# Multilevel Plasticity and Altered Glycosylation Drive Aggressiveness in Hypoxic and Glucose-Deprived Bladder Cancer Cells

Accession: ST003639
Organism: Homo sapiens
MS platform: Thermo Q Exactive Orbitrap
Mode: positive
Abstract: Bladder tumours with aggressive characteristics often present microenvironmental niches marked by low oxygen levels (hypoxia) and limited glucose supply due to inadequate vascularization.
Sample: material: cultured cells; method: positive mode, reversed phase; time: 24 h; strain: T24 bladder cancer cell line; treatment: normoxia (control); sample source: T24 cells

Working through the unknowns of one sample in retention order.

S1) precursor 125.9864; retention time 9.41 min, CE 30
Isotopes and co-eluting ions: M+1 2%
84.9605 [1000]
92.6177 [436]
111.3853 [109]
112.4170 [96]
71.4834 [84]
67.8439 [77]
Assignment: Reads as inorganic or metal-containing ion. A better scan would help confirm this. (p = 0.74)

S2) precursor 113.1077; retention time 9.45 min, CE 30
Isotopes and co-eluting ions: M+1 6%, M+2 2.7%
58.0660 [1000] C3H8N+ (C3H5N lost)
113.1076 [680] C6H13N2+ (precursor)
79.0549 [653]
96.0812 [635] C6H10N+ (NH3 lost)
69.0707 [516] C5H9+ (CH4N2 lost)
97.0655 [220]
85.0770 [206] C4H9N2+ (C2H4 lost)
72.0817 [84] C4H10N+ (C2H3N lost)
67.0552 [68] C5H7+ (CH6N2 lost)
68.0507 [55] C4H6N+ (C2H7N lost)
71.0502 [52]
75.0240 [43]
74.0221 [39]
Assignment: C6H13N2+; most likely C6H12N2 as [M+H]+. No structure assigned. (p = 0.72)

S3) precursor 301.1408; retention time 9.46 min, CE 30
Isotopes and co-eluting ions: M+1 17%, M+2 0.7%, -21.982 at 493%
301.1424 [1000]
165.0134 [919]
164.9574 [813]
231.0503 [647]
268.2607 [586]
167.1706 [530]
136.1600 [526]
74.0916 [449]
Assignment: Ion formula probably C16H22NaO4+. A better scan would help confirm this. Much of the strong signal is not assigned to this ion.

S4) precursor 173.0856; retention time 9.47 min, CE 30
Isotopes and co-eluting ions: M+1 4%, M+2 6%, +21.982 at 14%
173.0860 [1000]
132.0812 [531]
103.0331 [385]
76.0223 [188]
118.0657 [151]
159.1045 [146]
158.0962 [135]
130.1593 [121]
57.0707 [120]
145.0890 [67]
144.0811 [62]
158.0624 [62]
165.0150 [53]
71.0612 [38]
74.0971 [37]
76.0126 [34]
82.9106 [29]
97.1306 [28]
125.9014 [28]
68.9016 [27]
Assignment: Ion formula probably C6H13N4S+.

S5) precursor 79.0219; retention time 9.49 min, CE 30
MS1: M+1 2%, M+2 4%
79.0220 [1000] C2H7OS+ (precursor)
63.9986 [916]
61.0115 [285] C2H5S+ (H2O lost)
62.0194 [74]
62.9908 [29]
Assignment: Ion formula probably C2H7OS+. (p = 0.90).
Chance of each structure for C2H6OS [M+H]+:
  Dimethyl sulfoxide, C[S+](C)[O-], p=0.41
  2-Mercaptoethanol, OCCS, p=0.04
  something else, p=0.55

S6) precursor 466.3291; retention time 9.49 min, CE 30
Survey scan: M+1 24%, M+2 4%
294.3163 [1000] C20H40N+
312.3262 [479] C20H42NO+
466.3351 [187] C23H49NO6P+ (precursor)
84.0816 [174] C5H10N+
165.0134 [157]
98.9848 [130] H4O4P+
155.0108 [127] C3H8O5P+
431.9529 [114]
448.3235 [106]
390.9998 [102]
98.0969 [88] C6H12N+
139.9572 [77]
73.0113 [73]
55.0553 [69] C4H7+
57.0706 [63] C4H9+
Assignment: C23H49NO6P+; most likely C23H48NO6P as [M+H]+. No structure assigned. Class: Glycerophospholipids. (p = 0.90).
Chance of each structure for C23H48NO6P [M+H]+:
  CCCCCCCCC=CCCCCCCCCNCCOP(=O)(O)OCC(O)CO (in silico), p=0.09
  CCCCCCCCC=CCCCCCCCCC(CN)OP(=O)(O)OCC(O)CO, p=0.07
  something else, p=0.84

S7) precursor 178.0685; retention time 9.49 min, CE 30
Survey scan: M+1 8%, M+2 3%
178.0688 [1000] C10H12NS+ (precursor)
163.0452 [257] C9H9NS+•
136.0219 [182] C7H6NS+ (C3H6 lost)
165.0092 [121]
96.0450 [41]
165.0648 [40]
152.1791 [40]
121.0848 [38]
52.8997 [33]
57.9014 [32]
Assignment: Composition C10H12NS+; not identified further. A better scan would help confirm this. (p = 0.97)

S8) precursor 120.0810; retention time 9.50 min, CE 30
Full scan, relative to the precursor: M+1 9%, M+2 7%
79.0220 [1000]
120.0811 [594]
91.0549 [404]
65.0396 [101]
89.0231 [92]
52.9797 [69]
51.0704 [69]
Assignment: Composition C8H10N+; not identified further. A better scan would help confirm this.

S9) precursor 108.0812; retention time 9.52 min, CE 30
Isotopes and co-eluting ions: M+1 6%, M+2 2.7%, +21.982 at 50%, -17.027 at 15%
108.0813 [1000] C7H10N+ (precursor)
93.0579 [43] C6H7N+•
67.0548 [23] C5H7+ (C2H3N lost)
50.4184 [15]
Assignment: Composition C7H10N+; not identified further. (p = 1.00)

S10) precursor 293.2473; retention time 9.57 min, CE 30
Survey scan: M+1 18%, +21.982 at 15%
95.0861 [1000] C7H11+
81.0707 [269] C6H9+
147.1514 [265]
165.0027 [264]
107.9288 [239]
190.8171 [221]
Assignment: Ion formula probably C19H33O2+. (p = 0.86).
Chance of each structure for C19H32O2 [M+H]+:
  COC1CCC2C3CCC4CC(O)CCC4C3CCC12C, p=0.10
  something else, p=0.90

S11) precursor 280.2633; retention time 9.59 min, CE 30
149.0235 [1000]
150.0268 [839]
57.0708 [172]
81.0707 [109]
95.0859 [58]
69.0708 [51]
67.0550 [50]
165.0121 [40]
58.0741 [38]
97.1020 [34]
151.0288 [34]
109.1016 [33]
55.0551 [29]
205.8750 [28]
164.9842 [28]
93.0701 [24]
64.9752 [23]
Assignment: Ion formula probably C18H34NO+. Much of the strong signal is not assigned to this ion. The spectrum may be mixed.

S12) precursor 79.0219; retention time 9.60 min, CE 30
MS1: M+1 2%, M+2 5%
79.0220 [1000] C2H7OS+ (precursor)
63.9986 [926]
61.0115 [260] C2H5S+ (H2O lost)
62.0194 [57]
62.9907 [30]
Assignment: Ion formula probably C2H7OS+. (p = 0.90).
Chance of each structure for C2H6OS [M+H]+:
  Dimethyl sulfoxide, C[S+](C)[O-], p=0.41
  2-Mercaptoethanol, OCCS, p=0.04
  something else, p=0.55

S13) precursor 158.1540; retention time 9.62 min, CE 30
158.1547 [1000] C9H20NO+ (precursor)
102.0919 [704] C5H12NO+ (C4H8 lost)
57.0708 [151] C4H9+
100.0766 [134] C5H10NO+ (C4H10 lost)
Assignment: C9H20NO+; most likely C9H19NO as [M+H]+. No structure assigned. (p = 0.72) The spectrum may be mixed.
Chance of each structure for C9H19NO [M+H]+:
  N,N-dibutylformamide, CCCCN(C=O)CCCC, p=0.38
  N-tert-butyl-2,2-dimethylpropanamide, CC(C)(C)NC(=O)C(C)(C)C, p=0.03
  3-(tert-butylamino)pentan-2-one, CCC(NC(C)(C)C)C(C)=O, p=0.03
  something else, p=0.56

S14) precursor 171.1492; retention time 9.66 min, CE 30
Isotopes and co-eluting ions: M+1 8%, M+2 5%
72.0452 [1000] C3H6NO+ (C6H13N lost)
171.1502 [469] C9H19N2O+ (precursor)
89.0719 [336] C3H9N2O+ (C6H10 lost)
164.9815 [292]
83.0865 [264] C6H11+ (C3H8N2O lost)
165.0072 [207]
164.9295 [175]
157.8368 [149]
57.9559 [137]
Assignment: C9H19N2O+; most likely C9H18N2O as [M+H]+. No structure assigned. A better scan would help confirm this. (p = 0.92).
Chance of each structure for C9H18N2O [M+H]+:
  3-Cyclohexyl-1,1-dimethylurea, CN(C)C(=O)NC1CCCCC1, p=0.21
  something else, p=0.79

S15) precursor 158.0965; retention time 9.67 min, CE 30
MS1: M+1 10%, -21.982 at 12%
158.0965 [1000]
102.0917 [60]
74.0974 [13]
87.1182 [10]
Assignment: Ion formula probably C11H12N+. A better scan would help confirm this.

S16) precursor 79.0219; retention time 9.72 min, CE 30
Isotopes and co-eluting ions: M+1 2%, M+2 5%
79.0220 [1000] C2H7OS+ (precursor)
63.9986 [925]
61.0115 [281] C2H5S+ (H2O lost)
62.0193 [63]
62.9907 [28]
Assignment: Ion formula probably C2H7OS+. (p = 0.90).
Chance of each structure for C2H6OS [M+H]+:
  Dimethyl sulfoxide, C[S+](C)[O-], p=0.41
  2-Mercaptoethanol, OCCS, p=0.04
  something else, p=0.55
